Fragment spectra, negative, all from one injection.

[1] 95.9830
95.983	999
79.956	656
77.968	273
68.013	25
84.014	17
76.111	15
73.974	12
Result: Reads as inorganic or metal-containing ion. (p = 0.65). Elutes at 809 s. Energy setting: 35.

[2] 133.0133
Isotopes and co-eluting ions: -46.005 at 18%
115.003	999	C4H3O4- loss of H2O
71.013	622	C3H3O2- loss of CH2O3
133.013	302	precursor
72.992	149	C2HO3- loss of C2H4O2
89.023	149	C3H5O3- loss of CO2
75.008	125	C2H3O3- loss of C2H2O2
65.013	97
91.029	83
74.993	60
106.040	58
82.040	24
79.062	22
Result: Tentative composition C4H5O5-. The call may need more than this one scan. (p = 0.67). Elutes at 756 s. Energy setting: 35.

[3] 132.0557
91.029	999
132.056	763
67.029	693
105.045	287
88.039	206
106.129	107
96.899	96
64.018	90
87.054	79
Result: Precursor loses HCN to 105.045. Tentative formulas, best first: C7H6N3- (score 0.78, explains 59%). Top candidate: [M-H]- of C7H7N3. Assuming C7H6N3-: peaks explained: 105.045 C6H5N2-, 91.029 C5H3N2-, 67.029 C3H3N2-, 64.018 C4H2N-. Elutes at 738 s. Energy setting: 35.

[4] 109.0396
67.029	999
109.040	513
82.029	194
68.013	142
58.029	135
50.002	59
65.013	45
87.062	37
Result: Precursor loses HCN to 82.029, C2H2O to 67.029. Elutes at 774 s. Energy setting: 35.

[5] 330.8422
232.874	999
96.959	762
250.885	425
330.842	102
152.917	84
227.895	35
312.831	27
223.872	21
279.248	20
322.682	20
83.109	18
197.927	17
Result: Reads as inorganic or metal-containing ion. (p = 0.80). Elutes at 819 s. Energy setting: 35.

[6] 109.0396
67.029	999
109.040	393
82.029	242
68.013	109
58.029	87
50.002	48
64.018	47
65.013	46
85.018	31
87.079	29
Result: Precursor loses HCN to 82.029, C2H2O to 67.029. Elutes at 731 s. Energy setting: 35.

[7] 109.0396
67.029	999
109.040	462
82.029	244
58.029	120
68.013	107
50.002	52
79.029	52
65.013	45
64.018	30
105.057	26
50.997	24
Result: Precursor loses HCN to 82.029, C2H2O to 67.029. Elutes at 815 s. Energy setting: 35.

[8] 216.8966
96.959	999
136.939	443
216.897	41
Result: Reads as inorganic or metal-containing ion. (p = 0.80) The spectrum may be mixed. Elutes at 817 s. Energy setting: 35.

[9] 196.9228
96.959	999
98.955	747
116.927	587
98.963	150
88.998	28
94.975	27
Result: Reads as inorganic or metal-containing ion. (p = 0.80). Elutes at 814 s. Energy setting: 35.

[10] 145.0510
118.040	999	C6H4N3- loss of HCN
145.051	280	precursor
110.046	107
95.880	105
56.047	96
Result: Likely formula C7H6N4 ([M-H]-, ion C7H5N4-). (p = 0.86). Elutes at 767 s. Energy setting: 35.

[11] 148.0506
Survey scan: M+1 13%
148.051	999	precursor
65.013	738	C3HN2- loss of C4H5NO
59.896	501
106.040	469	C5H4N3- loss of C2H2O
138.894	431
Result: Likely formula C7H7N3O ([M-H]-, ion C7H6N3O-). (p = 0.74). Elutes at 740 s. Energy setting: 35.

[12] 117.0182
73.028	999	C3H5O2- loss of CO2
117.018	157	precursor
99.925	110
99.008	77	C4H3O3- loss of H2O
90.009	16
69.888	11
87.933	11
Result: Likely Succinic acid, O=C(O)CCC(=O)O (C4H6O4, [M-H]-). (p = 0.72). Elutes at 719 s. Energy setting: 35.
Possible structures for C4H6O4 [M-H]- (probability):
  Succinic acid, O=C(O)CCC(=O)O: 72%
  none of these: 28%

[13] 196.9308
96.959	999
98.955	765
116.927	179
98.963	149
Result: Reads as inorganic or metal-containing ion. (p = 0.80) The spectrum may be mixed. Elutes at 817 s. Energy setting: 35.

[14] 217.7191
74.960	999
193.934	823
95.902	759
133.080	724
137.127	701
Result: Reads as inorganic or metal-containing ion. (p = 0.65). Elutes at 714 s. Energy setting: 35.

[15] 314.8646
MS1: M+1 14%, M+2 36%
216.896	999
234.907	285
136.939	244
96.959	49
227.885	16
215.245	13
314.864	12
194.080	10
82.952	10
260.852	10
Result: Reads as inorganic or metal-containing ion. (p = 0.80). Elutes at 816 s. Energy setting: 35.

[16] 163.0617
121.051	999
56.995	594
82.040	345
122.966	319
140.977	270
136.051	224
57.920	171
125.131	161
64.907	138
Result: Ion formula C7H7N4O-; adduct and structure open. This ion alone may not settle the call. Much of the strong signal is not assigned to this ion. Elutes at 741 s. Energy setting: 35.

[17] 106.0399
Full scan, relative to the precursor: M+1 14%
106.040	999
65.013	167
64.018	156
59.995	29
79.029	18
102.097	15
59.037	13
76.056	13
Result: Precursor loses HCN to 79.029. Elutes at 724 s. Energy setting: 35.

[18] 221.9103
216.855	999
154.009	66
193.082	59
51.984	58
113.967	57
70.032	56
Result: Reads as inorganic or metal-containing ion. (p = 0.65). Elutes at 819 s. Energy setting: 35.

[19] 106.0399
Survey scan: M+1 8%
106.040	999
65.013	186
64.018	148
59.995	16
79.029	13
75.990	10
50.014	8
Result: Not annotated. Elutes at 806 s. Energy setting: 35.

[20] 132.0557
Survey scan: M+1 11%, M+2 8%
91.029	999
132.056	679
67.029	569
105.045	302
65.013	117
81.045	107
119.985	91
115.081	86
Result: Precursor loses HCN to 105.045. Tentative formulas, best first: C7H6N3- (score 0.84, explains 83%). Top candidate: [M-H]- of C7H7N3. Assuming C7H6N3-: fragments: 105.045 C6H5N2-, 91.029 C5H3N2-, 67.029 C3H3N2-, 65.013 C3HN2-. Elutes at 803 s. Energy setting: 35.

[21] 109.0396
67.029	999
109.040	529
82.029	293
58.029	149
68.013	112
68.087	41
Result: Precursor loses HCN to 82.029, C2H2O to 67.029. Elutes at 711 s. Energy setting: 35.

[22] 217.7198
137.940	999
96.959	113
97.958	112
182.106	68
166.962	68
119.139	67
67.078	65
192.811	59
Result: Reads as inorganic or metal-containing ion. (p = 0.65). Elutes at 815 s. Energy setting: 35.

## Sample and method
Instrument: Thermo Scientific Q Exactive
Run type: pooled QC
This injection: Pooled; material: Suspended Marine Particulate Matter; has internal standards: FALSE; dilution factor: 1; lc column type: HILIC
Title: Glycine betaine uptake and metabolism in marine microbial communities
Repository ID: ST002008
